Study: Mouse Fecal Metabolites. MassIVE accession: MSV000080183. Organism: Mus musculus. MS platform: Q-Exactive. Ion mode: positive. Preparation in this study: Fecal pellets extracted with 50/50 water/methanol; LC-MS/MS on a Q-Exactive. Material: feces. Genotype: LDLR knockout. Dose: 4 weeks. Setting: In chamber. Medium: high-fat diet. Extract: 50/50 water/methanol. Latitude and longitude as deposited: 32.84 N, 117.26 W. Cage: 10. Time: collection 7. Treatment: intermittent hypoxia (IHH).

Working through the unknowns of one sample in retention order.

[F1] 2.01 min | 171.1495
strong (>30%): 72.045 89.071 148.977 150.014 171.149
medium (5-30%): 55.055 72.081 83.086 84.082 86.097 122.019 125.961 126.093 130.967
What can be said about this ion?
[M+H]+ of C9H18N2O; best candidate, uncertain: 3-Cyclohexyl-1,1-dimethylurea, CN(C)C(=O)NC1CCCCC1. Estimated probability 0.61.
Structure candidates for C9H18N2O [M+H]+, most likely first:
3-Cyclohexyl-1,1-dimethylurea, CN(C)C(=O)NC1CCCCC1 (0.61)
something else (0.39)
Assigned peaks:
55.055 C4H7+
72.045 C3H6NO+
72.081 C4H10N+
83.086 C6H11+
84.082 C5H10N+
86.097 C5H12N+
89.071 C3H9N2O+
171.149 C9H19N2O+ precursor

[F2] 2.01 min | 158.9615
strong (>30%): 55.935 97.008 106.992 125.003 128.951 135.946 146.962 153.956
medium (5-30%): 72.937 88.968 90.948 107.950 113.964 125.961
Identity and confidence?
Likely inorganic or metal-containing ion. Estimated probability 0.80.

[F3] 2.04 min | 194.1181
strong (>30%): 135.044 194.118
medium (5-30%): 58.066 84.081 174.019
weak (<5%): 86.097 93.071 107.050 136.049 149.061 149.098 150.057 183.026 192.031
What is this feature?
Ion C11H16NO2+, likely [M+H]+ of C11H15NO2; structure open. Estimated probability 0.83.
Assigned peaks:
58.066 C3H8N+
84.081 C5H10N+
86.097 C5H12N+
93.071 C7H9+
107.050 C7H7O+
135.044 C8H7O2+
149.098 C10H13O+
194.118 C11H16NO2+ precursor

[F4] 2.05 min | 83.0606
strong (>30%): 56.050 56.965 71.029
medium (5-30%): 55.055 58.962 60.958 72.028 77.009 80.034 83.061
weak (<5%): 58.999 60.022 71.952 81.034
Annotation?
Composition C4H7N2+; not identified further. A better scan would help confirm this. Much of the strong signal is not assigned to this ion.

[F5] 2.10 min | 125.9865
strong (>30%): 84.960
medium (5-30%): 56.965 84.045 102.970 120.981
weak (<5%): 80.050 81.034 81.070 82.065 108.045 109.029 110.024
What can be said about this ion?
Probably not a sample metabolite as such: calcium adduct ion, CaC3H4NO2+. Estimated probability 0.65.

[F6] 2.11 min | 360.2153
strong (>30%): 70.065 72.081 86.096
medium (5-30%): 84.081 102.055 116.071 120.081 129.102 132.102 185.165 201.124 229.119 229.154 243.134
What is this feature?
Ion C16H30N3O6+, likely [M+H]+ of C16H29N3O6; structure open. A better scan would help confirm this. Estimated probability 0.82.
Assigned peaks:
70.065 C4H8N+
72.081 C4H10N+
84.081 C5H10N+
86.096 C5H12N+
102.055 C4H8NO2+
116.071 C5H10NO2+
120.081 C8H10N+
129.102 C6H13N2O+
132.102 C6H14NO2+
185.165 C10H21N2O+
201.124 C9H17N2O3+
229.119 C10H17N2O4+
229.154 C11H21N2O3+
243.134 C11H19N2O4+

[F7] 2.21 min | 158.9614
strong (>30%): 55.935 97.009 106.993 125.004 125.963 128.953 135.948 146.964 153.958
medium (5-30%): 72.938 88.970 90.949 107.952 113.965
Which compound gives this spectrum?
Likely inorganic or metal-containing ion. Estimated probability 0.80.

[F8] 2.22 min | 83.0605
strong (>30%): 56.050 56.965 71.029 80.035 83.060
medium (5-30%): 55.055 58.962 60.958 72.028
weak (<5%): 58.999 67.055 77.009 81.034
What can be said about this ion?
Composition C4H7N2+; not identified further. A better scan would help confirm this. Much of the strong signal is not assigned to this ion.

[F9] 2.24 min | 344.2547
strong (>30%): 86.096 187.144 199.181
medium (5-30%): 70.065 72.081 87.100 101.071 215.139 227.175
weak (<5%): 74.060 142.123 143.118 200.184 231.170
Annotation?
Tentatively Leu-Ile-Val, CCC(C)C(NC(=O)C(N)CC(C)C)C(=O)NC(C(=O)O)C(C)C or a related isomer (C17H33N3O4, [M+H]+). Estimated probability 0.52.
Structure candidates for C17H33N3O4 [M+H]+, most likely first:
Leu-Leu-Val, CC(C)CC(N)C(=O)NC(CC(C)C)C(=O)NC(C(=O)O)C(C)C (0.05)
Ile-Leu-Val, CCC(C)C(N)C(=O)NC(CC(C)C)C(=O)NC(C(=O)O)C(C)C (0.03)
Leu-Ile-Val, CCC(C)C(NC(=O)C(N)CC(C)C)C(=O)NC(C(=O)O)C(C)C (0.03)
something else (0.89)
Assigned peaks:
70.065 C4H8N+
72.081 C4H10N+
86.096 C5H12N+
101.071 C4H9N2O+
187.144 C9H19N2O2+
199.181 C11H23N2O+
215.139 C10H19N2O3+
227.175 C12H23N2O2+
231.170 C11H23N2O3+

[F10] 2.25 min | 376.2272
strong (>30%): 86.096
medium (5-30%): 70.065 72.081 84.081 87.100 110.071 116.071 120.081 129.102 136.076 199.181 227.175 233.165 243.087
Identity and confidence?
Tentatively Leu-Ile-Met, CCC(C)C(NC(=O)C(N)CC(C)C)C(=O)NC(CCSC)C(=O)O or a related isomer (C17H33N3O4S, [M+H]+). Estimated probability 0.52.
Assigned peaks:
70.065 C4H8N+
72.081 C4H10N+
84.081 C5H10N+
86.096 C5H12N+
110.071 C5H8N3+
116.071 C5H10NO2+
120.081 C8H10N+
129.102 C6H13N2O+
136.076 C8H10NO+
199.181 C11H23N2O+
227.175 C12H23N2O2+
233.165 C14H21N2O+

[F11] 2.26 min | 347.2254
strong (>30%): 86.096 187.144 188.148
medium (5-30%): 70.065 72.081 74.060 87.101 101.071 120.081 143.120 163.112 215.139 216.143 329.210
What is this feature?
Ion formula probably C15H31N4O5+. This spectrum alone may not be enough to confirm it. Estimated probability 0.53.
Structure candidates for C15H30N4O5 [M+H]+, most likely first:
isoleucylseryllysine, CCC(C)C(N)C(=O)NC(CO)C(=O)NC(CCCCN)C(=O)O (0.10)
something else (0.90)
Assigned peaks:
70.065 C4H8N+
72.081 C4H10N+
74.060 C3H8NO+
86.096 C5H12N+
101.071 C4H9N2O+
120.081 C8H10N+
163.112 C11H15O+
187.144 C9H19N2O2+
215.139 C10H19N2O3+

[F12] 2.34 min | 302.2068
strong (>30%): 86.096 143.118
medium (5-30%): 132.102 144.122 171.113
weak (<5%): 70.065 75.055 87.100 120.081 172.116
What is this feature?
Tentatively Gly-Leu-Ile, CCC(C)C(NC(=O)C(CC(C)C)NC(=O)CN)C(=O)O or a related isomer (C14H27N3O4, [M+H]+). Estimated probability 0.50.
Structure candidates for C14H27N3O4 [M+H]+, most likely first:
Gly-Ile-Ile, CCC(C)C(NC(=O)C(NC(=O)CN)C(C)CC)C(=O)O (0.17)
Gly-Leu-Ile, CCC(C)C(NC(=O)C(CC(C)C)NC(=O)CN)C(=O)O (0.05)
Gly-Ile-Leu, CCC(C)C(NC(=O)CN)C(=O)NC(CC(C)C)C(=O)O (0.04)
something else (0.74)
Assigned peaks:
86.096 C5H12N+
132.102 C6H14NO2+
143.118 C7H15N2O+
171.113 C8H15N2O2+

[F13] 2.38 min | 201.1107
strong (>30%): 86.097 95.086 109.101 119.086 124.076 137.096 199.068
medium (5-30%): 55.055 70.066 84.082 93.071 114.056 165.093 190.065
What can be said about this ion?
Low-mass fragments fit 109.101 C8H13+, 95.086 C7H11+, 84.082 C5H10N+, 70.066 C4H8N+. Often a marker: 84.082 (lysine or pipecolate immonium), 70.066 (proline immonium); isomers are possible. No formula scored well. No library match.

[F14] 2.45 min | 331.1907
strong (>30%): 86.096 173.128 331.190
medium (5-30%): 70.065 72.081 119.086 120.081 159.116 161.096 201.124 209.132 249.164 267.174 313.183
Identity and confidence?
Precursor loses CH2O2 + H2O to 267.174. Low-mass fragments fit 120.081 C8H10N+, 119.086 C9H11+, 86.096 C5H12N+, 72.081 C4H10N+, 70.065 C4H8N+. Often a marker: 120.081 (phenylalanine immonium), 86.096 (leucine or isoleucine immonium), 70.065 (proline immonium); isomers are possible. No formula scored well. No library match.

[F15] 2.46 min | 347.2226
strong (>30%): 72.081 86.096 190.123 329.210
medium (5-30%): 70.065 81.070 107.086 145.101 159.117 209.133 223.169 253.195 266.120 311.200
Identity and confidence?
Precursor loses H2O to 329.210, 2 H2O to 311.200. Low-mass fragments fit 159.117 C12H15+, 145.101 C11H13+, 107.086 C8H11+, 86.096 C5H12N+, 81.070 C6H9+, 72.081 C4H10N+, 70.065 C4H8N+. Often a marker: 86.096 (leucine or isoleucine immonium), 70.065 (proline immonium); isomers are possible. No formula scored well. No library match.

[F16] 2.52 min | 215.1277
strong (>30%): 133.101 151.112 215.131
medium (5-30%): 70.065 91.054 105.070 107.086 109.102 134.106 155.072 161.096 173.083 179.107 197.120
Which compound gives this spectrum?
Precursor loses 2 H2O to 179.107, 3 H2O to 161.096, CH2O2 + H2O to 151.112. Low-mass fragments fit 109.102 C8H13+, 107.086 C8H11+, 70.065 C4H8N+. Candidate ion formulas, none certain: C12H15N4+ (score 0.10, explains 76%). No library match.

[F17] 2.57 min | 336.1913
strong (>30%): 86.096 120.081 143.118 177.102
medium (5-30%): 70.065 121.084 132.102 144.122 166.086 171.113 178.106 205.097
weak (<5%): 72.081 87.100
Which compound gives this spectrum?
Tentatively Gly-Leu-Phe, CC(C)CC(NC(=O)CN)C(=O)NC(Cc1ccccc1)C(=O)O or a related isomer (C17H25N3O4, [M+H]+). Class: Carboxylic acids and derivatives. Estimated probability 0.52.
Structure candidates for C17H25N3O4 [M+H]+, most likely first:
Gly-Leu-Phe, CC(C)CC(NC(=O)CN)C(=O)NC(Cc1ccccc1)C(=O)O (0.29)
Gly-Phe-Leu, CC(C)CC(NC(=O)C(Cc1ccccc1)NC(=O)CN)C(=O)O (0.05)
Gly-Phe-Ile, CCC(C)C(NC(=O)C(Cc1ccccc1)NC(=O)CN)C(=O)O (0.05)
Gly-Ile-Phe, CCC(C)C(NC(=O)CN)C(=O)NC(Cc1ccccc1)C(=O)O (0.05)
something else (0.56)
Assigned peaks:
70.065 C4H8N+
72.081 C4H10N+
86.096 C5H12N+
120.081 C8H10N+
132.102 C6H14NO2+
143.118 C7H15N2O+
166.086 C9H12NO2+
171.113 C8H15N2O2+
177.102 C10H13N2O+
205.097 C11H13N2O2+

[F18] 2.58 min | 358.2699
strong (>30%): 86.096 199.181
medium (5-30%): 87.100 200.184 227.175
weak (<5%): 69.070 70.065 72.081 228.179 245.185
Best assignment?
Ion C18H36N3O4+, likely [M+H]+ of C18H35N3O4; structure open. Estimated probability 0.99.
Structure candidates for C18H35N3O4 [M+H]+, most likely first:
Leu-leu-leu, CC(C)CC(N)C(=O)NC(CC(C)C)C(=O)NC(CC(C)C)C(=O)O (0.15)
Ile-Ile-Ile, CCC(C)C(N)C(=O)NC(C(=O)NC(C(=O)O)C(C)CC)C(C)CC (0.04)
something else (0.81)
Assigned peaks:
86.096 C5H12N+
199.181 C11H23N2O+
227.175 C12H23N2O2+
245.185 C12H25N2O3+

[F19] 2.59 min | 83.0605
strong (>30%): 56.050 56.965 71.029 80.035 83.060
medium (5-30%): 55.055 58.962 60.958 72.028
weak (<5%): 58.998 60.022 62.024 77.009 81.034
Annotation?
Composition C4H7N2+; not identified further. A better scan would help confirm this. Much of the strong signal is not assigned to this ion.

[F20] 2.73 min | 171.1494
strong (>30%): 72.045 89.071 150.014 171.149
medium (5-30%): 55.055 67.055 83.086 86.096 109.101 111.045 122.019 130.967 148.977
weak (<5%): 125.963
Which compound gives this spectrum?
[M+H]+ of C9H18N2O; best candidate, uncertain: 3-Cyclohexyl-1,1-dimethylurea, CN(C)C(=O)NC1CCCCC1. Estimated probability 0.61.
Structure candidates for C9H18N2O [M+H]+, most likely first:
3-Cyclohexyl-1,1-dimethylurea, CN(C)C(=O)NC1CCCCC1 (0.61)
something else (0.39)
Assigned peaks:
55.055 C4H7+
67.055 C5H7+
72.045 C3H6NO+
83.086 C6H11+
86.096 C5H12N+
89.071 C3H9N2O+
109.101 C8H13+
171.149 C9H19N2O+ precursor

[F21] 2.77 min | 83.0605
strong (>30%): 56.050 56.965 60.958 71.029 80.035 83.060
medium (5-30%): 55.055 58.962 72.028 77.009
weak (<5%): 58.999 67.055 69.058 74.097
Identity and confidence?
Composition C4H7N2+; not identified further. A better scan would help confirm this. Much of the strong signal is not assigned to this ion.

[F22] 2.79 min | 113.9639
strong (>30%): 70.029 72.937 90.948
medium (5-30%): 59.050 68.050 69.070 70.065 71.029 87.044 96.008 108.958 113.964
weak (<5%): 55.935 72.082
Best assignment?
Probably not a sample metabolite as such: iron adduct ion, FeC2H4NO+. Estimated probability 0.97.

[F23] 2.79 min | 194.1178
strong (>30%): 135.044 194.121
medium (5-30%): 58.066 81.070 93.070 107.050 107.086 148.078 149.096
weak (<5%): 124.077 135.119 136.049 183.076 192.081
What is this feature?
Precursor loses CH3NO to 149.096, C3H9N to 135.044. Candidate ion formulas, none certain: C11H16NO2+ (score 0.72, explains 66%). If right, neutral C11H15NO2, [M+H]+. Assuming C11H16NO2+: fragments: 149.096 C10H13O+, 135.044 C8H7O2+, 107.086 C8H11+, 107.050 C7H7O+, 93.070 C7H9+, 81.070 C6H9+, 58.066 C3H8N+. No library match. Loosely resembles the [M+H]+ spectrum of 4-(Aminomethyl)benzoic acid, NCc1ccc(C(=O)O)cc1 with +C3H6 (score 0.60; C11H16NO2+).

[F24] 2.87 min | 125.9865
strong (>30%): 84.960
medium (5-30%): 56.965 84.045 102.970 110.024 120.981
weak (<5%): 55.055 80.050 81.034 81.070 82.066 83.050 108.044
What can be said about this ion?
Probably not a sample metabolite as such: calcium adduct ion, CaC3H4NO2+. Estimated probability 0.65.

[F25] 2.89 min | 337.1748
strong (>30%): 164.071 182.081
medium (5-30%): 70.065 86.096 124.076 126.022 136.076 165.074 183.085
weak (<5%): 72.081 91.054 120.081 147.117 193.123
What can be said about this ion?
Ion C17H25N2O5+, likely [M+H]+ of C17H24N2O5; structure open. A better scan would help confirm this. Estimated probability 0.81.
Assigned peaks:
70.065 C4H8N+
72.081 C4H10N+
86.096 C5H12N+
91.054 C7H7+
120.081 C8H10N+
124.076 C7H10NO+
136.076 C8H10NO+
147.117 C11H15+
164.071 C9H10NO2+
182.081 C9H12NO3+

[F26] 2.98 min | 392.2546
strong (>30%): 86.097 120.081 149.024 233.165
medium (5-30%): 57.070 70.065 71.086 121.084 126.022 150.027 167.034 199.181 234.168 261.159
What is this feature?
Tentatively Leu-Phe-Ile, CCC(C)C(NC(=O)C(Cc1ccccc1)NC(=O)C(N)CC(C)C)C(=O)O or a related isomer (C21H33N3O4, [M+H]+). Estimated probability 0.53.
Structure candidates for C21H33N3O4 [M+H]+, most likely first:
Ile-Phe-Ile, CCC(C)C(N)C(=O)NC(Cc1ccccc1)C(=O)NC(C(=O)O)C(C)CC (0.09)
Leu-Phe-Ile, CCC(C)C(NC(=O)C(Cc1ccccc1)NC(=O)C(N)CC(C)C)C(=O)O (0.07)
Leu-Phe-Leu, CC(C)CC(N)C(=O)NC(Cc1ccccc1)C(=O)NC(CC(C)C)C(=O)O (0.05)
Ile-Phe-Leu, CCC(C)C(N)C(=O)NC(Cc1ccccc1)C(=O)NC(CC(C)C)C(=O)O (0.03)
something else (0.76)
Assigned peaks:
57.070 C4H9+
70.065 C4H8N+
71.086 C5H11+
86.097 C5H12N+
120.081 C8H10N+
149.024 C8H5O3+
167.034 C8H7O4+
199.181 C11H23N2O+
233.165 C14H21N2O+
261.159 C15H21N2O2+

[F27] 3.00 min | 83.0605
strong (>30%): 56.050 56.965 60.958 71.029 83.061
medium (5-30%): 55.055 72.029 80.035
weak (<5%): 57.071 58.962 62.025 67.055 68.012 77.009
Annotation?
Composition C4H7N2+; not identified further. A better scan would help confirm this. Much of the strong signal is not assigned to this ion.

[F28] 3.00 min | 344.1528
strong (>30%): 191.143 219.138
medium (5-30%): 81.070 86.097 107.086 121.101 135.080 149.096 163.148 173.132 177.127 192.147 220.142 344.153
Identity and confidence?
Ion C16H26NO5S+, likely [M+H]+ of C16H25NO5S; structure open. Estimated probability 0.86.
Assigned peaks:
81.070 C6H9+
86.097 C5H12N+
107.086 C8H11+
121.101 C9H13+
135.080 C9H11O+
149.096 C10H13O+
163.148 C12H19+
173.132 C13H17+
177.127 C12H17O+
191.143 C13H19O+
219.138 C14H19O2+
344.153 C16H26NO5S+ precursor

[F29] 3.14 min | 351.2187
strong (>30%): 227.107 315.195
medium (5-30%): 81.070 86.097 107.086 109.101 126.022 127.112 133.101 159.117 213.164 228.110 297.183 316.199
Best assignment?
Ion C20H31O5+, likely [M+H]+ of C20H30O5; structure open. Much of the strong signal is not assigned to this ion.
